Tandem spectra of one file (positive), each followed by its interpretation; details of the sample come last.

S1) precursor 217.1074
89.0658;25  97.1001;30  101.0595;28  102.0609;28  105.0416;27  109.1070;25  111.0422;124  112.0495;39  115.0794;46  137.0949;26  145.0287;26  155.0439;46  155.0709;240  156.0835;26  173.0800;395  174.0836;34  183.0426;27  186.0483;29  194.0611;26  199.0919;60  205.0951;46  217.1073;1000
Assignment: [M+H]+ of C10H16O5; best candidate, uncertain: Lactone G (AA-DEG), O=C1CCCCC(=O)OCCOCCO1. This scan alone may not settle the call. Confidence 0.58. Elutes at 169 s.
Annotated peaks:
- 97.1001 C7H13+
- 101.0595 C5H9O2+
- 137.0949 C9H13O+ (CH4O4 lost)
- 155.0709 C8H11O3+ (C2H6O2 lost)
- 173.0800 C8H13O4+ (C2H4O lost)
- 217.1073 C10H17O5+ precursor
Structure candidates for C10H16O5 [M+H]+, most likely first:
- Lactone G (AA-DEG), O=C1CCCCC(=O)OCCOCCO1, p=58%
- something else, p=42%

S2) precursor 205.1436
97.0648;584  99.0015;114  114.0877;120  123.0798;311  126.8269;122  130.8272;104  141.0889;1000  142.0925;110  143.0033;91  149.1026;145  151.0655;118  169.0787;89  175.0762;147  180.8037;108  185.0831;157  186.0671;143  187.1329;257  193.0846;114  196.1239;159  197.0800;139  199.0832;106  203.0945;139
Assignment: Ion C10H21O4+, likely [M+H]+ of C10H20O4; structure open. Some main peaks are unassigned, so the spectrum may be mixed. Elutes at 171 s.

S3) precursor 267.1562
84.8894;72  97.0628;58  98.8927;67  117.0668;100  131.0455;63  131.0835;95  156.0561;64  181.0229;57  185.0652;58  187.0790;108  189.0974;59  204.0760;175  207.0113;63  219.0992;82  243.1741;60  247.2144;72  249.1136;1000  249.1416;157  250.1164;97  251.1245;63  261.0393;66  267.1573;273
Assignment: No annotation. Elutes at 171 s.

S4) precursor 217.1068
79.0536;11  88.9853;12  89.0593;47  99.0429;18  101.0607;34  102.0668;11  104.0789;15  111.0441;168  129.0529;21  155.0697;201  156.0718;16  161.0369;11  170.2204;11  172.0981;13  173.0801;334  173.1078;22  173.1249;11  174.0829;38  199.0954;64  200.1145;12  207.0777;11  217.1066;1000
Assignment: [M+H]+ of C10H16O5; best candidate, uncertain: Lactone G (AA-DEG), O=C1CCCCC(=O)OCCOCCO1. This scan alone may not settle the call. Confidence 0.58. Elutes at 173 s.
Annotated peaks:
- 89.0593 C4H9O2+
- 99.0429 C5H7O2+
- 111.0441 C6H7O2+
- 155.0697 C8H11O3+ (C2H6O2 lost)
- 173.0801 C8H13O4+ (C2H4O lost)
- 199.0954 C10H15O4+ (H2O lost)
- 217.1066 C10H17O5+ precursor
Structure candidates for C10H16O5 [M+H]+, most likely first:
- Lactone G (AA-DEG), O=C1CCCCC(=O)OCCOCCO1, p=58%
- something else, p=42%

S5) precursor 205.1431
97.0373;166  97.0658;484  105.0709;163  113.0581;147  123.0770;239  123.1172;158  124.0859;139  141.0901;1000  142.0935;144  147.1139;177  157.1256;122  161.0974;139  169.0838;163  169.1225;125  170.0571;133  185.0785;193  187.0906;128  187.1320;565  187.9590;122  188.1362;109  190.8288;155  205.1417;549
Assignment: Ion C10H21O4+, likely [M+H]+ of C10H20O4; structure open. Elutes at 174 s.

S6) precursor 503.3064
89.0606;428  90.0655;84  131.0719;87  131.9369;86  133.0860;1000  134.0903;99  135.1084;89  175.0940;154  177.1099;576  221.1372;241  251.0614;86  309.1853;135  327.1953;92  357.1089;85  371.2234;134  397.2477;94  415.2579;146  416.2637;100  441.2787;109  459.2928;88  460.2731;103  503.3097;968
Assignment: Low-mass fragments fit 133.0860 C6H13O3+, 89.0606 C4H9O2+. Possible markers: 133.0860 (polyethylene glycol unit), 89.0606 (polyethylene glycol unit). Elutes at 175 s.

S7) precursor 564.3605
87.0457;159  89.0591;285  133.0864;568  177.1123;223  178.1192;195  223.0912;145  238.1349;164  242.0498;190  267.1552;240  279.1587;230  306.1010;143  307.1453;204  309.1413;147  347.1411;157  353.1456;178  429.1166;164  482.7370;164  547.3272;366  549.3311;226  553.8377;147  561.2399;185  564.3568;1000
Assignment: Ion formula probably C24H54NO13+. This scan alone may not settle the call. Elutes at 176 s.

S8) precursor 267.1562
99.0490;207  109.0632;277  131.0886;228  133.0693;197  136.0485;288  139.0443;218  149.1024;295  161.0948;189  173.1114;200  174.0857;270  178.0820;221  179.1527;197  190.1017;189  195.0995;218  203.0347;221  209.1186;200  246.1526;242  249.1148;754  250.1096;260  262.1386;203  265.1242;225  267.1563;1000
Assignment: Ion formula probably C13H24NaO4+. This ion alone may not settle the call. Some main peaks are unassigned, so the spectrum may be mixed. Elutes at 177 s.

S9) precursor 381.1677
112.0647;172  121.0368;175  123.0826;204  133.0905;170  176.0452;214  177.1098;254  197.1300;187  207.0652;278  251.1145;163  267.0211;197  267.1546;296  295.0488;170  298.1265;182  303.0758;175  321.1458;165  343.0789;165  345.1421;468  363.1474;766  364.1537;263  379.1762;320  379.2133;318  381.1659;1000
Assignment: Ion formula probably C21H26NaO5+. This scan alone may not settle the call. Some main peaks are unassigned, so the spectrum may be mixed. Elutes at 177 s.

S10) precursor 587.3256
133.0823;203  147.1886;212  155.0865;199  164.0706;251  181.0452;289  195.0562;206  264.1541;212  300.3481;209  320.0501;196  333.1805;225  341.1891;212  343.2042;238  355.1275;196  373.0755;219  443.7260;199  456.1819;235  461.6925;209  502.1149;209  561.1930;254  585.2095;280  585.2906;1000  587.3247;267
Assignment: No annotation. Elutes at 180 s.

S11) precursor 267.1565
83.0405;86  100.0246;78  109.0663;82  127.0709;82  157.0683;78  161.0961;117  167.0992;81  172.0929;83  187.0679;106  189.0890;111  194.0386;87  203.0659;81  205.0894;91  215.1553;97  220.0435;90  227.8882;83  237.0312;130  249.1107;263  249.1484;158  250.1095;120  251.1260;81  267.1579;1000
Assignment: Ion formula probably C13H24NaO4+. This ion alone may not settle the call. Elutes at 181 s.

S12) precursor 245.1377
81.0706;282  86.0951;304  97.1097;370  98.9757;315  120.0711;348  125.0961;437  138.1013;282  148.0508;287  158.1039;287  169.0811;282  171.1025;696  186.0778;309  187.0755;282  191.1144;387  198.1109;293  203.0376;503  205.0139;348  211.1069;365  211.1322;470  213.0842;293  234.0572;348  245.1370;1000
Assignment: Low-mass fragments fit 86.0951 C5H12N+, 81.0706 C6H9+. Possible markers: 86.0951 (leucine or isoleucine immonium). Elutes at 181 s.

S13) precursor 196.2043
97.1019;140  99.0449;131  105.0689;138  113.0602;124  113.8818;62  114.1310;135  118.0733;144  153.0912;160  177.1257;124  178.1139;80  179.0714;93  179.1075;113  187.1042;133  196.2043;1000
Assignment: Ion formula probably C13H26N+. This scan alone may not settle the call. Elutes at 181 s.

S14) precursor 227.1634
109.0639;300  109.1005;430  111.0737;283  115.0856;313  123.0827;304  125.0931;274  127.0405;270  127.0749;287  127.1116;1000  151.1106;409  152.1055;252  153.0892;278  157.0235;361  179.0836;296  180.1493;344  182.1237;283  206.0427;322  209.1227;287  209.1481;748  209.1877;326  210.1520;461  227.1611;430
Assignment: Ion formula C13H23O3+; adduct and structure open. Some main peaks are unassigned, so the spectrum may be mixed. Elutes at 182 s.

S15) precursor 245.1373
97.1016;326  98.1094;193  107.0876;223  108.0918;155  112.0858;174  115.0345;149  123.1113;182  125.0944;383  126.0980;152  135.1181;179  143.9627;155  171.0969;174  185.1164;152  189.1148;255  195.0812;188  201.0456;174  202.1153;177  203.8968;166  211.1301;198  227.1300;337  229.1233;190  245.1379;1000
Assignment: Ion formula probably C12H21O5+. Some main peaks are unassigned, so the spectrum may be mixed. Elutes at 182 s.

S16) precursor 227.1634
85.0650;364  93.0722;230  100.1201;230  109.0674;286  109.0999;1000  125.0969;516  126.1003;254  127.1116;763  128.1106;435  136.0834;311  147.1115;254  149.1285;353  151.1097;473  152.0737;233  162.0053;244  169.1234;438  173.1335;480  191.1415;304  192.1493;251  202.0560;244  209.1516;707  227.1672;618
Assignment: Mass differences fit 2 H2O to 191.1415. Ranked ion formulas (unconfirmed): C13H23O3+ (35% of fragment height). If C13H23O3+: fragments: 209.1516 C13H21O2+, 191.1415 C13H19O+, 127.1116 C8H15O+, 109.0999 C8H13+, 85.0650 C5H9O+. Elutes at 183 s.

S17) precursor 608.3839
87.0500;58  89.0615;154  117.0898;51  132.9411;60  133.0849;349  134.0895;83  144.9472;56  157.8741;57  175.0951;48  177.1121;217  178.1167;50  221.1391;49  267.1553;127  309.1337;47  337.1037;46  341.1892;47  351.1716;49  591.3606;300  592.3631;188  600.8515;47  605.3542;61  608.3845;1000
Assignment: HO-PEG13-OH, OCCOCCOCCOCCOCCOCCOCCOCCOCCOCCOCCOCCOCCO; C26H54O14, [M+NH4]+. No standard was run. Elutes at 183 s.

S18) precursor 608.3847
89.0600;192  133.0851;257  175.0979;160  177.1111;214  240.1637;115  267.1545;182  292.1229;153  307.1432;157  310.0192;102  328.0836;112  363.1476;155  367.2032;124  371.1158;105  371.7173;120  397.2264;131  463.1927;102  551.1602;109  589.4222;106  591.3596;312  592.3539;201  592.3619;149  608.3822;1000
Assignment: Ion formula C26H58NO14+; adduct and structure open. This scan alone may not settle the call. Elutes at 185 s.

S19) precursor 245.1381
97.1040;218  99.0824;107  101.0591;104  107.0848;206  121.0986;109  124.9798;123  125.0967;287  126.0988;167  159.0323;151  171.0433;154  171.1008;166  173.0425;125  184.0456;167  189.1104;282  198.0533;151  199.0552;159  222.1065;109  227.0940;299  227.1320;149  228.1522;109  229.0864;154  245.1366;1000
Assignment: Ion formula probably C12H21O5+. Elutes at 185 s.

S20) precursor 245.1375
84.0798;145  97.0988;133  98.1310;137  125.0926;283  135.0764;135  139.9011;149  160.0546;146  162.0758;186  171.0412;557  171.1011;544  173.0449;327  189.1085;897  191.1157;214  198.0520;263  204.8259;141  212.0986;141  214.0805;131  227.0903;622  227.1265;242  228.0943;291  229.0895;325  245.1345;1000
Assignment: Mass differences fit H2O to 227.1265. Low-mass fragments fit 84.0798 C5H10N+. Possible markers: 84.0798 (lysine or pipecolate immonium). Elutes at 186 s.

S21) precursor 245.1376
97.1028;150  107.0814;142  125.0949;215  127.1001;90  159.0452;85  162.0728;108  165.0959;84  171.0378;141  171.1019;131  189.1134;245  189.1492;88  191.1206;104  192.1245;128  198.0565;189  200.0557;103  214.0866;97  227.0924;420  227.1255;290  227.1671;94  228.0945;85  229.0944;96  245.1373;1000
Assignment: Ion formula probably C12H21O5+. Elutes at 189 s.

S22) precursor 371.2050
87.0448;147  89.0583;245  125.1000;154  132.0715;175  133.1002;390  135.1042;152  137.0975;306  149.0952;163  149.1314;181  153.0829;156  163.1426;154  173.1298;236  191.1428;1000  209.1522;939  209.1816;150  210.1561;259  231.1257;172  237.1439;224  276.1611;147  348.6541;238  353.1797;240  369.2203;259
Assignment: Ion formula C19H31O7+; adduct and structure open. Some main peaks are unassigned, so the spectrum may be mixed. Elutes at 189 s.

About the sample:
Source: Homo sapiens
Mass spectrometer: maXis
Sample: extract: ethanol-water (1:1); material: skin swab, index finger; method: C18 reverse phase, ESI positive, maXis Impact HD; clinical group: healthy
Data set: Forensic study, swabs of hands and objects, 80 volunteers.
